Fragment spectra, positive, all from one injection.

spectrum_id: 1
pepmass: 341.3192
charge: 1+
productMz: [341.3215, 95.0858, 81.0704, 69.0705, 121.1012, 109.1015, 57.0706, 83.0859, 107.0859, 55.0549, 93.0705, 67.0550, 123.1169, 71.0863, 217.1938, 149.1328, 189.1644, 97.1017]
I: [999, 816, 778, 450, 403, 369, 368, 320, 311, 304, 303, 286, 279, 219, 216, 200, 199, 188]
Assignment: Ion formula C25H41+; adduct and structure open. A better scan would help confirm this. (p = 0.98). RT 14.8 min. Collision energy 40.
Annotated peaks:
341.3215 precursor
189.1644 C14H21+
149.1328 C11H17+
123.1169 C9H15+
121.1012 C9H13+
109.1015 C8H13+
107.0859 C8H11+
97.1017 C7H13+
95.0858 C7H11+
93.0705 C7H9+
83.0859 C6H11+
81.0704 C6H9+
71.0863 C5H11+
69.0705 C5H9+
67.0550 C5H7+
57.0706 C4H9+
55.0549 C4H7+

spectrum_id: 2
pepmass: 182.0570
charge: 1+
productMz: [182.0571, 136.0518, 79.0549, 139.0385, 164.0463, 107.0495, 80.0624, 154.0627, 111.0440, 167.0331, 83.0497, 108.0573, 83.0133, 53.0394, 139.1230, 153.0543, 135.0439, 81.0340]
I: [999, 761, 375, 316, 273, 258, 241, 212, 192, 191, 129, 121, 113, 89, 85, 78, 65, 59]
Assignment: Ion C7H8N3O3+, likely [M+H]+ of C7H7N3O3; structure open. (p = 0.84). RT 14.8 min. Collision energy 40.
Annotated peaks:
182.0571 precursor
167.0331 C6H5N3O3+•
164.0463 C7H6N3O2+ loss of H2O
153.0543 C6H7N3O2+•
136.0518 C6H6N3O+ loss of CH2O2
111.0440 C6H7O2+ loss of CHN3O
83.0497 C5H7O+ loss of C2HN3O2
83.0133 C4H3O2+ loss of C3H5N3O
81.0340 C5H5O+
79.0549 C6H7+
53.0394 C4H5+

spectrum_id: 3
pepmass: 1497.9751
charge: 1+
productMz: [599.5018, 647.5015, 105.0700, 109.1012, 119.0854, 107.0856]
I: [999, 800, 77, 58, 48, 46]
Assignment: Ion formula C85H143O17P2+; adduct and structure open. Some main peaks are unassigned, so the spectrum may be mixed. RT 14.8 min. Collision energy 40.

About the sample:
Source: Mus musculus
Mass spectrometer: Thermo Q Exactive Plus Orbitrap
Study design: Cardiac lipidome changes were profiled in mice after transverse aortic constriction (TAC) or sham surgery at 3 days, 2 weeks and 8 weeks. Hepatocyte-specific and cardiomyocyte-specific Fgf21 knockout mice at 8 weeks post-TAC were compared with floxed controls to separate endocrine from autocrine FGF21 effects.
Time: 3 days post-surgery
Material: heart
Genotype: Fgf21 floxed control (wild type)
Treatment: transverse aortic constriction
Method: positive ion mode, reversed phase C18
Dataset: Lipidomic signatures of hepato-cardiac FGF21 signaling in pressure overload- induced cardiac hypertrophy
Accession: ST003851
